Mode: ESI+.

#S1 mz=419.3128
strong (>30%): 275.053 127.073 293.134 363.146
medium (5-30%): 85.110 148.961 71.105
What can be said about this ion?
Best ion formula, uncertain: C26H43O4+. This scan alone may not settle the call. Some main peaks are unassigned, so the spectrum may be mixed. Eluted at 29.1 min.

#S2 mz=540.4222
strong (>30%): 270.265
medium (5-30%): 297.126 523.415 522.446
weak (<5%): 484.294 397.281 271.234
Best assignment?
Best ion formula, uncertain: C31H58NO6+. This scan alone may not settle the call. Some main peaks are unassigned, so the spectrum may be mixed. Eluted at 29.0 min.

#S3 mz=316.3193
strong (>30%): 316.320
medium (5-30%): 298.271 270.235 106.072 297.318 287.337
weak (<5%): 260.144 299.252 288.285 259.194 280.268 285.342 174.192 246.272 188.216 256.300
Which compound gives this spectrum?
Best ion formula, uncertain: C19H42NO2+. Eluted at 30.1 min.

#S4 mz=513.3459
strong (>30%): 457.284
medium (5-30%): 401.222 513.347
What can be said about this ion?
Best ion formula, uncertain: C32H50O3P+. Estimated probability 0.72. Eluted at 29.3 min.
Peaks: 401.222: C24H34O3P+ | 457.284: C28H42O3P+ loss of C4H8 | 513.347: C32H50O3P+ precursor
Possible structures for C32H49O3P [M+H]+ (probability): 12% CC(C)COp1oc2c(C(C)(C)C)cc(C(C)(C)C)cc2c2cc(C(C)(C)C)cc(C(C)(C)C)c2o1 | 8% CCCCOp1oc2c(C(C)(C)C)cc(C(C)(C)C)cc2c2cc(C(C)(C)C)cc(C(C)(C)C)c2o1 (in silico) | 4% CC(C)COp1oc2c(CC(C)C)cc(CC(C)C)cc2c2cc(CC(C)C)cc(CC(C)C)c2o1 | 76% none of these

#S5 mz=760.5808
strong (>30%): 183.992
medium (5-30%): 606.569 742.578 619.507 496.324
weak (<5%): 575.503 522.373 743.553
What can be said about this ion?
Likely formula C42H82NO8P ([M+H]+, ion C42H83NO8P+). Likely class: Glycerophospholipids. Estimated probability 0.75. Eluted at 29.4 min.
Peaks: 183.992: C7H5O4P+•

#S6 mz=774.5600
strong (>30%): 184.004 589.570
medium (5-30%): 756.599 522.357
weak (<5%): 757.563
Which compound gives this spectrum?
Best ion formula, uncertain: C42H81NO9P+. This scan alone may not settle the call. Eluted at 29.5 min.

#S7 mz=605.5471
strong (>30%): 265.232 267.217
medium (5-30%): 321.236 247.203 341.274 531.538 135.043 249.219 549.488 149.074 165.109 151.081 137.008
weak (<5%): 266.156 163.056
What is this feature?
Composition C39H73O4+; not identified further. This scan alone may not settle the call. Eluted at 29.6 min.

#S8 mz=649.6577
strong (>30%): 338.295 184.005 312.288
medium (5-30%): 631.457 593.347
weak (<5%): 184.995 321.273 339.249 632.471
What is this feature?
Best ion formula, uncertain: C42H85N2O2+. This scan alone may not settle the call. Eluted at 29.6 min.

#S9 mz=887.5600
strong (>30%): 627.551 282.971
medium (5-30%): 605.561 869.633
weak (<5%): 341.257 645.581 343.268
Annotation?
Likely formula C47H83O13P ([M+H]+, ion C47H84O13P+). This scan alone may not settle the call. Estimated probability 0.74. Eluted at 29.7 min.
Peaks: 627.551: C38H75O6+

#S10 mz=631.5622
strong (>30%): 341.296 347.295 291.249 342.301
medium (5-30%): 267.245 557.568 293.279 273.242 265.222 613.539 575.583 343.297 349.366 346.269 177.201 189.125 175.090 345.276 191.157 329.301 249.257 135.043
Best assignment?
Composition C41H75O4+; not identified further. This scan alone may not settle the call. Eluted at 29.2 min.

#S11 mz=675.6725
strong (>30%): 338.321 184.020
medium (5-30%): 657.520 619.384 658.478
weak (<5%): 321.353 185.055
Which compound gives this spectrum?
Best ion formula, uncertain: C44H87N2O2+. This scan alone may not settle the call. Some main peaks are unassigned, so the spectrum may be mixed. Eluted at 30.0 min.

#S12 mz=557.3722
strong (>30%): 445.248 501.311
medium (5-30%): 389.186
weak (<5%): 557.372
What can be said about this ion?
Precursor loses C4H8 to 501.311. Formula candidates: C34H54O4P+, score 0.42. Eluted at 29.1 min.

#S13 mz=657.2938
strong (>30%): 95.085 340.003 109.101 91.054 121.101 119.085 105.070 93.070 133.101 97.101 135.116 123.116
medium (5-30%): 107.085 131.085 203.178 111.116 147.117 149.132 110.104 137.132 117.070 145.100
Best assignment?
By mass alone: 149.132 C11H17+, 147.117 C11H15+, 145.100 C11H13+, 137.132 C10H17+, 135.116 C10H15+, 133.101 C10H13+, 131.085 C10H11+, 123.116 C9H15+, 121.101 C9H13+, 119.085 C9H11+, 117.070 C9H9+, 111.116 C8H15+, 109.101 C8H13+, 107.085 C8H11+, 105.070 C8H9+, 97.101 C7H13+, 95.085 C7H11+, 93.070 C7H9+, 91.054 C7H7+. Possible markers: 91.054 (benzyl or tropylium). Eluted at 29.5 min.

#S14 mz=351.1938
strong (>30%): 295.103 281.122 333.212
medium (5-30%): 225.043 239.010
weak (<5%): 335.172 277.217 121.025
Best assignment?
Composition C23H27O3+; not identified further. This scan alone may not settle the call. Some main peaks are unassigned, so the spectrum may be mixed. Eluted at 29.8 min.

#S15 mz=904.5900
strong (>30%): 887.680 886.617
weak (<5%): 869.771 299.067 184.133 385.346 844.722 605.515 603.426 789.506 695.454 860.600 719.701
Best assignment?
Best ion formula, uncertain: C47H87NO13P+. This ion alone may not settle the call. Some main peaks are unassigned, so the spectrum may be mixed. Eluted at 29.6 min.

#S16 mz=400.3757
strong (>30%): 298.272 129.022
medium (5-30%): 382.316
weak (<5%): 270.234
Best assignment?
Best ion formula, uncertain: C24H50NO3+. Estimated probability 0.52. Eluted at 29.2 min.
Peaks: 298.272: C18H36NO2+

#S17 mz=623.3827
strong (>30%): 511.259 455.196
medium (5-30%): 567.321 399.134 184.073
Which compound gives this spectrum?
Precursor loses C4H8 to 567.321. Formula candidates: C38H56O5P+, score 0.35. Eluted at 29.6 min.

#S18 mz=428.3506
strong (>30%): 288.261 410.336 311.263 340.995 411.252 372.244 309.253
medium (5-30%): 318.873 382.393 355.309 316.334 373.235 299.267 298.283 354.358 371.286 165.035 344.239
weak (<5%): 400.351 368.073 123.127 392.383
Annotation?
Best ion formula, uncertain: C28H46NO2+. This scan alone may not settle the call. Some main peaks are unassigned, so the spectrum may be mixed. Eluted at 29.9 min.

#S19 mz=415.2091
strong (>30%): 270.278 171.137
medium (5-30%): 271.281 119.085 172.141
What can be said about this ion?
By mass alone: 171.137 C10H19O2+, 119.085 C9H11+. Eluted at 30.0 min.

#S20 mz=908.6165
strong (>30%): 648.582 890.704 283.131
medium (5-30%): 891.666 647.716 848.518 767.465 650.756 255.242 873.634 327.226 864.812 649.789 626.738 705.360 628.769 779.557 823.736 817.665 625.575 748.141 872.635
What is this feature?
Best ion formula, uncertain: C47H91NO13P+. Eluted at 29.3 min.

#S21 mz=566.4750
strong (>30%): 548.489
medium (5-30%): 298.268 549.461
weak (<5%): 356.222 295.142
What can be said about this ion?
Best ion formula, uncertain: C34H64NO5+. This scan alone may not settle the call. Eluted at 29.8 min.

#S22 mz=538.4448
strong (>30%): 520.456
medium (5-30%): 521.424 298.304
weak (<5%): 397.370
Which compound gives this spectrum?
Best ion formula, uncertain: C32H60NO5+. This scan alone may not settle the call. Some main peaks are unassigned, so the spectrum may be mixed. Eluted at 29.9 min.

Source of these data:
Organism or sample type: Homo sapiens
Mass spectrometer: LTQ Orbitrap Velos
Preparation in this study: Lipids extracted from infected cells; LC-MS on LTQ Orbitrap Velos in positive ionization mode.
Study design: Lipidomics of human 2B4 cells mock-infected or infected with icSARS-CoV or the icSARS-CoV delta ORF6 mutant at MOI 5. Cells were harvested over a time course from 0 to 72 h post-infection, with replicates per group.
Time: 48 h post-infection
Dose: MOI 5
Material: cells
Strain: 2B4
Treatment: icSARS-CoV infection
Method: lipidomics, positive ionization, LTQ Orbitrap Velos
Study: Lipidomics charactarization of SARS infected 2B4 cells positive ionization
